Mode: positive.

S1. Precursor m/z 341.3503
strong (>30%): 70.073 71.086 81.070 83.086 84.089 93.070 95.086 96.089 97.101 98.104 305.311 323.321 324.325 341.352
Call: Low-mass fragments fit 97.101 C7H13+, 83.086 C6H11+, 81.070 C6H9+. It comes off at 702 s.

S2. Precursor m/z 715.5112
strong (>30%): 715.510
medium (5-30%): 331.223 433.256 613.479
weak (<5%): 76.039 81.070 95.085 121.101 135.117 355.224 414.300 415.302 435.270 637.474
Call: Low-mass fragments fit 95.085 C7H11+, 81.070 C6H9+, 76.039 C2H6NO2+. It comes off at 705 s.

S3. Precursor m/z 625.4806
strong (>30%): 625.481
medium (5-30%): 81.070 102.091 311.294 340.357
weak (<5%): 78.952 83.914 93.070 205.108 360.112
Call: Low-mass fragments fit 102.091 C5H12NO+, 93.070 C7H9+, 81.070 C6H9+. It comes off at 715 s.

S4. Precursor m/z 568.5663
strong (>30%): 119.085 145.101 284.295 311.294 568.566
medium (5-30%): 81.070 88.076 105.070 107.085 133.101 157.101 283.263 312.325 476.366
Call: Ion formula probably C36H74NO3+. This scan alone may not settle the call. It comes off at 728 s.

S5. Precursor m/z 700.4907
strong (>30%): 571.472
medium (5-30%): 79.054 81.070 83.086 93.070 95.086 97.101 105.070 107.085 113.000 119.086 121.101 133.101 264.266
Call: Likely formula C38H67O8P ([M+NH4]+, ion C38H71NO8P+). It comes off at 702 s.
Candidates for C38H67O8P [M+NH4]+, with the chance of each: CCC=CCC=CCC=CCCCCCCCC(=O)OC(COC(=O)CCCCCCCC=CCCCCCC)COP(=O)(O)OC (0.30) | CCC=CCC=CCC=CCC=CCCCCCCC(=O)OC(COC(=O)CCCCCCCCCCCCC)COP(=O)(O)OC (0.04) | CCC=CCC=CCC=CCCCCCCCC(=O)OCC(COP(=O)(O)OC)OC(=O)CCCCCCCC=CCCCCCC (in silico) (0.03) | something else (0.63)

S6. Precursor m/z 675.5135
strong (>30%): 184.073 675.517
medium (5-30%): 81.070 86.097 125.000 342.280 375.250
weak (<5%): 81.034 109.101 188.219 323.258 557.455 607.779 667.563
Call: Low-mass fragments fit 86.097 C5H12N+, 81.070 C6H9+, 81.034 C5H5O+. It comes off at 709 s.

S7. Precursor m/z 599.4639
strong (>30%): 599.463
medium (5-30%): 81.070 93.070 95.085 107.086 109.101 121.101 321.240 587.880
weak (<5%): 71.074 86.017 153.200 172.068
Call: Ion formula probably C36H64NaO5+. It comes off at 727 s.

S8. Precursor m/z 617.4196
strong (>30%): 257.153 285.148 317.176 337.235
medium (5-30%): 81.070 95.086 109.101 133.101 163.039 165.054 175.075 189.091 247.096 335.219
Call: Ion formula probably C40H57O5+. It comes off at 721 s.

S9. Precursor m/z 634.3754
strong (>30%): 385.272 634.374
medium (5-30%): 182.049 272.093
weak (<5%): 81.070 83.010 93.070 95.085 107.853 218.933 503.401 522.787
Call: Low-mass fragments fit 95.085 C7H11+, 93.070 C7H9+, 81.070 C6H9+. It comes off at 724 s.

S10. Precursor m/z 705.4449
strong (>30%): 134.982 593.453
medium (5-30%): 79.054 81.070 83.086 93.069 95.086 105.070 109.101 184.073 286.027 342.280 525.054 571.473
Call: Likely formula C38H67O8P ([M+Na]+, ion C38H67NaO8P+). Likely class: Glycerophospholipids. It comes off at 714 s.
Candidates for C38H67O8P [M+Na]+, with the chance of each: CCC=CCC=CCC=CCCCCCCCC(=O)OC(COC(=O)CCCCCCCC=CCCCCCC)COP(=O)(O)OC (0.23) | CCC=CCC=CCC=CCC=CCCC(=O)OC(COC(=O)CCCCCCCCCCCCCCCCC)COP(=O)(O)OC (0.15) | CCC=CCC=CCC=CCCCCCCCCCC(=O)OC(COC(=O)CCCCCCCC=CCCCC)COP(=O)(O)OC (0.10) | CCCCC=CCC=CCCCCCCCC(=O)OCC(COP(=O)(O)OC)OC(=O)CCCCCCCC=CCC=CCCCC (0.05) | something else (0.47)

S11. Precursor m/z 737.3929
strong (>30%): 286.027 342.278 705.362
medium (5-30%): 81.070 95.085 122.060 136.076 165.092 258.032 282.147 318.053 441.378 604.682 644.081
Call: Low-mass fragments fit 136.076 C8H10NO+, 122.060 C7H8NO+, 81.070 C6H9+. It comes off at 725 s.

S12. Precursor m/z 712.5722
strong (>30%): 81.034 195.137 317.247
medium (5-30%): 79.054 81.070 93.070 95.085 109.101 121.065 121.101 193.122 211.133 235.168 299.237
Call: Ion formula probably C41H78NO8+. It comes off at 709 s.

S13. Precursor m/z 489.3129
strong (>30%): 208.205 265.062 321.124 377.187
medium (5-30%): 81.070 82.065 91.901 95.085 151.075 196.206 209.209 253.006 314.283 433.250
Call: Losses from the precursor: C4H8 to 433.250. Low-mass fragments fit 151.075 C9H11O2+, 95.085 C7H11+, 82.065 C5H8N+. It comes off at 721 s.

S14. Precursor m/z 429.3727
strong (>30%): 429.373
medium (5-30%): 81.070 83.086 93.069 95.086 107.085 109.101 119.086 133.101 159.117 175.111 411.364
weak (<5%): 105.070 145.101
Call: [M+H]+ of C29H48O2; a weak lead is CCC(CCC(C)C1CCC2C3C(=O)C=C4CC(O)CCC4(C)C3CCC12C)C(C)C or something close to it. Likely class: Steroids and steroid derivatives. It comes off at 727 s.
Candidates for C29H48O2 [M+H]+, with the chance of each: CCC(CCC(C)C1CCC2C3C(=O)C=C4CC(O)CCC4(C)C3CCC12C)C(C)C (0.44) | Stigmastane-3,6-dione, CCC(CCC(C)C1CCC2C3CC(=O)C4CC(=O)CCC4(C)C3CCC12C)C(C)C (0.08) | CCC(CCC(C)C1CCC2C3C(C=O)=C4CC(O)CCC4(C)C3CCC12C)C(C)C (0.04) | CCC(CCC(C)C1CCC2C3C(=O)C(=O)C4CCCCC4(C)C3CCC12C)C(C)C (0.03) | something else (0.41)

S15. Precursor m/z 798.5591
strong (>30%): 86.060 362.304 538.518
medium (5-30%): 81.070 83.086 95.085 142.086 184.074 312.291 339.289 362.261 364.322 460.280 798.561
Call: Low-mass fragments fit 142.086 C7H12NO2+, 95.085 C7H11+, 86.060 C4H8NO+. It comes off at 709 s.

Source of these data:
Organisms in the study include: Homo sapiens, Solanum lycopersicum
MS platform: Q Exactive
Sample metadata: group: mixture percent fecal 1_fecal 2_tomato_serum: 75_0_0_25; method: C18-RTshift chromatography, positive mode, Q Exactive; material: mixture of extracts; extract: 70/30 methanol/water, SPE
Data set: Gradient benchmark dataset for ordination methods (q-Orbitrap data only)
Tags: non-targeted LC-MS/MS, metabolomics, Benchmarking dataset, Gradient benchmarking dataset
